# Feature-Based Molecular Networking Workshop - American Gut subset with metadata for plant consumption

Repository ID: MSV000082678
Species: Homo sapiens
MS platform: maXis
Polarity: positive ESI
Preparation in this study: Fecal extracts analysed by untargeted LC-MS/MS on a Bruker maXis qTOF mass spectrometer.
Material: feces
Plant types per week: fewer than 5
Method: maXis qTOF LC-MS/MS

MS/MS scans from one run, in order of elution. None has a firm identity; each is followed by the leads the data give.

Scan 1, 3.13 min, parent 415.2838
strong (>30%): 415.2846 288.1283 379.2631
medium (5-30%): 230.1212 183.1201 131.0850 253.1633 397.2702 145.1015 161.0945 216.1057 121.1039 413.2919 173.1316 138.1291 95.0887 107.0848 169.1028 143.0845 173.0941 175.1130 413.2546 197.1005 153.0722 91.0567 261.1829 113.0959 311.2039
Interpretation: Ion formula probably C26H39O4+.

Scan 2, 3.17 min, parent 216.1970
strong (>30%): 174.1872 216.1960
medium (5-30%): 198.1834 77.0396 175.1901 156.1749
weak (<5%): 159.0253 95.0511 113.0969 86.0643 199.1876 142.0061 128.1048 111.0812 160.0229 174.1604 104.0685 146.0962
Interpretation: Ion formula probably C12H26NO2+. The call may need more than this one scan.

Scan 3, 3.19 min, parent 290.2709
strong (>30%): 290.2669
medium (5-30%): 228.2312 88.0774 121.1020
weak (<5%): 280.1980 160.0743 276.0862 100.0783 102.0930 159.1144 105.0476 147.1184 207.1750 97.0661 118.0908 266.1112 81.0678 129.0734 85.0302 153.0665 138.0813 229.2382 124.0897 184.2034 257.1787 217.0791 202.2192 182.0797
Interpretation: No confident formula. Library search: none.

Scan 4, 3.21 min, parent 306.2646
strong (>30%): 306.2647 [C16H36NO4+ (precursor)]
medium (5-30%): 214.2183 [C13H28NO+ (loss of C3H8O3)] 258.2439 [C15H32NO2+ (loss of CH4O2)] 88.0775
weak (<5%): 183.1751 81.0706 [C6H9+] 259.2504 214.1557 132.1014 [C6H14NO2+] 184.1751 203.1188 259.2086 144.0439 162.1129 [C7H16NO3+] 215.2187 152.0775 278.1477 154.0175 182.1930 122.0844 186.1835 262.1163 287.2403 104.0731 109.1007 [C8H13+] 286.1677 199.1649 204.0302
Interpretation: Ion formula probably C16H36NO4+. Confidence 0.59.
Structure candidates, most likely first: CCCCCCCCCC[N+]([O-])(CCO)CCOCCO as [M+H]+ (in silico): 0.05; 10,16-dihydroxyhexadecanoic acid, O=C(O)CCCCCCCCC(O)CCCCCCO as [M+NH4]+: 0.05; something else: 0.90

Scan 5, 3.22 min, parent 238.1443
strong (>30%): 238.1433 [C13H20NO3+ (precursor)] 178.1234 [C11H16NO+ (loss of C2H4O2)]
medium (5-30%): 136.1148 137.0974 [C9H13O+] 121.0900 137.1153
weak (<5%): 198.0692 148.0734 147.0846 213.9324 109.0615 117.0724 163.0953 215.1212 111.0771 178.9227 164.0997 179.1262 177.1283 108.0810 150.1268 150.0917 162.0941 119.0895 208.0922
Interpretation: Likely formula C13H19NO3 ([M+H]+, ion C13H20NO3+). A better scan would help confirm this. Confidence 0.82.

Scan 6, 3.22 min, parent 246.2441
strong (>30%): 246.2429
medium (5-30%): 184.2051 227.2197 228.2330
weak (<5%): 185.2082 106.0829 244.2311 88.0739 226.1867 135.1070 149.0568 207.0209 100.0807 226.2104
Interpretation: Likely formula C14H31NO2 ([M+H]+, ion C14H32NO2+).

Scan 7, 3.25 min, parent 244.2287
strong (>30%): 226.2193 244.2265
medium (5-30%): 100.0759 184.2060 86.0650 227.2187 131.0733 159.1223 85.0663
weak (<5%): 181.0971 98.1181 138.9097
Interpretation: Ion formula probably C14H30NO2+. This ion alone may not settle the call.

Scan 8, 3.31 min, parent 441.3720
strong (>30%): 163.1522 423.3622 [C30H47O+ (loss of H2O)] 441.3730 [C30H49O2+ (precursor)] 121.1015 [C9H13+] 221.1896 [C15H25O+] 203.1797 [C15H23+] 109.1021 [C8H13+] 95.0841 201.1603 215.1820 233.1887 119.0852 [C9H11+] 161.1314 229.1950 [C17H25+] 149.1329 [C11H17+] 135.1199 133.1005 [C10H13+] 424.3701 [C30H48O+•] 147.1209 219.1771 247.2064 [C17H27O+] 159.1160 [C12H15+]
medium (5-30%): 111.0821 177.1651 [C13H21+] 131.0844 287.2356 [C20H31O+] 217.1982 137.1337 [C10H17+]
Interpretation: The ion is C30H49O2+. Confidence 1.00.

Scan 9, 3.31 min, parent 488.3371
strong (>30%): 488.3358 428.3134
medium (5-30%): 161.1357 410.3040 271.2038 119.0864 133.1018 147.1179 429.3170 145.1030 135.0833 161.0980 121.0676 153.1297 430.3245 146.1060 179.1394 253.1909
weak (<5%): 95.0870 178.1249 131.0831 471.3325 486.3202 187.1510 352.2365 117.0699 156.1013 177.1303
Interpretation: Ion formula probably C29H46NO5+. A better scan would help confirm this.

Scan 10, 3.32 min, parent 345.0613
strong (>30%): 345.0604 [C17H13O8+ (precursor)] 330.0363 [C16H10O8+•]
medium (5-30%): 343.1302 273.0432 272.0303 [C14H8O6+•] 232.0373 [C12H8O5+•] 256.0402 137.0269 302.0515 121.1023 331.0375
weak (<5%): 301.0327 227.0327 199.0382 [C12H7O3+] 264.1503 197.1070 206.1048 329.0997 102.1031 215.0363 129.0724 343.1758 94.0749 167.0875 254.0231 135.0481 255.0280 240.2293
Interpretation: Ion formula probably C17H13O8+. Confidence 0.61.

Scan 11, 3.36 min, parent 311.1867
strong (>30%): 237.1138 [C13H17O4+ (loss of C4H10O)] 209.1182 [C12H17O3+]
medium (5-30%): 255.1264 309.1711 293.1692 238.1148 256.1240 311.1905 111.0444 [C6H7O2+] 191.1101 152.0486 175.1455 227.1630 [C13H23O3+ (loss of C4H4O2)] 163.1132 [C11H15O+] 131.0483 [C9H7O+] 107.0479 181.0580 175.0670 249.1053 271.1788 177.0553 193.1611 111.0816 [C7H11O+] 277.2188 219.1064
weak (<5%): 161.0985 176.0822 255.9669
Interpretation: Ion formula probably C17H27O5+. This ion alone may not settle the call. Confidence 0.76.

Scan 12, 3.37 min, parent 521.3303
strong (>30%): 147.1177 [C11H15+] 423.3634 [C30H47O+ (loss of H2O4S)] 109.1024 [C8H13+] 135.1182 [C10H15+] 219.1756 [C15H23O+] 89.0606 95.0835 215.1823 [C13H27S+] 145.1041 [C8H17S+] 159.1145 133.1012 [C10H13+] 119.0874 191.1791 [C14H23+] 201.1638 [C15H21+] 301.1541 121.1020 [C9H13+] 203.1836 [C12H27S+] 81.0712 [C6H9+] 149.1318 [C11H17+] 177.1650 [C13H21+] 217.1980 [C13H29S+] 105.0731 [C5H13S+] 247.2054 [C17H27O+] 144.0940 [C11H12+•] 221.1896 [C15H25O+] 329.1657 157.1001 449.2671
Interpretation: Ion formula probably C30H49O5S+. Confidence 0.83.

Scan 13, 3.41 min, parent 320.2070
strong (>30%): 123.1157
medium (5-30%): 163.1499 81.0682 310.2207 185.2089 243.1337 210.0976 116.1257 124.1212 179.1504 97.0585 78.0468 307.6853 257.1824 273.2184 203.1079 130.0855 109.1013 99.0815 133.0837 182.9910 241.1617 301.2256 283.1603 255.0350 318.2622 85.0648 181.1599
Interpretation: Ion formula probably C15H30NO6+. A better scan would help confirm this.

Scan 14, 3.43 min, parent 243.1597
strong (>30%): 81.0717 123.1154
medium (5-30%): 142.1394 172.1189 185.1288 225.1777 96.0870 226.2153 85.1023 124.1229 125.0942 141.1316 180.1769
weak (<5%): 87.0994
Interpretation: The ion is C13H23O4+. A better scan would help confirm this. Much of the strong signal is not assigned to this ion.

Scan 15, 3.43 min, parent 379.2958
strong (>30%): 361.2845 [C22H37N2O2+ (loss of H2O)]
medium (5-30%): 379.2949 [C22H39N2O3+ (precursor)] 362.2900 344.2556 128.0611 135.1138 [C5H15N2O2+] 290.2170 131.0885 220.1353 [C13H18NO2+] 237.1689 115.0611
weak (<5%): 273.1885 95.0493 [C6H7O+] 131.0497 [C9H7O+] 274.1839 143.0708 175.0718 377.2319 377.3184 181.0993 280.1508 129.0694 102.0437 189.1200 107.0485 151.0834 162.1325 166.0867
Interpretation: Ion formula probably C22H39N2O3+. Confidence 0.59.

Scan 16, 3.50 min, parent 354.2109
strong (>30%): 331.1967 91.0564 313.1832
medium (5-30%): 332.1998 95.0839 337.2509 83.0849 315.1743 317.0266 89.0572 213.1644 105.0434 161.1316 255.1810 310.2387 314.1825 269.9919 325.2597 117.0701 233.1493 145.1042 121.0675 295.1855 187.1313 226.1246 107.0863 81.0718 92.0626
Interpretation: Low-mass fragments fit 117.0701 C9H9+, 107.0863 C8H11+, 83.0849 C6H11+. No confident formula. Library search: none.

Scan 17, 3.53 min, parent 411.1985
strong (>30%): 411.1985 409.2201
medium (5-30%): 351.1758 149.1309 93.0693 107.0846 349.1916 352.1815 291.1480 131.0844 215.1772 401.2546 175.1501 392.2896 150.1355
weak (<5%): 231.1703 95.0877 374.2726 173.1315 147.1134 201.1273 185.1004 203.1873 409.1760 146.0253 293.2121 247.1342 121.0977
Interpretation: Ion formula probably C19H32NaO8+.

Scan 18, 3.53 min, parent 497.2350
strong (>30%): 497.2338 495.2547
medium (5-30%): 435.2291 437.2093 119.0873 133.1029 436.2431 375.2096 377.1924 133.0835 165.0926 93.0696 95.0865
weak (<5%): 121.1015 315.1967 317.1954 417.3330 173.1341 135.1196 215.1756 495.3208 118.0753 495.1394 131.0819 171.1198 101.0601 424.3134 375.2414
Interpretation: Low-mass fragments fit 165.0926 C10H13O2+, 121.1015 C9H13+, 95.0865 C7H11+, 93.0696 C7H9+. No confident formula. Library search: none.

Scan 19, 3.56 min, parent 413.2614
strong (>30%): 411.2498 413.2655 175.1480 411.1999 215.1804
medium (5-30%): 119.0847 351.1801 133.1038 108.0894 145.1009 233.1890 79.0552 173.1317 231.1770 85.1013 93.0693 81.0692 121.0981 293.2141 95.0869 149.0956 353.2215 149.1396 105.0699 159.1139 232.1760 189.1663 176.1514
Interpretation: Low-mass fragments fit 149.1396 C5H17N4O+, 105.0699 C8H9+, 95.0869 C7H11+, 85.1013 C6H13+, 79.0552 C6H7+. No confident formula. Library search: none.
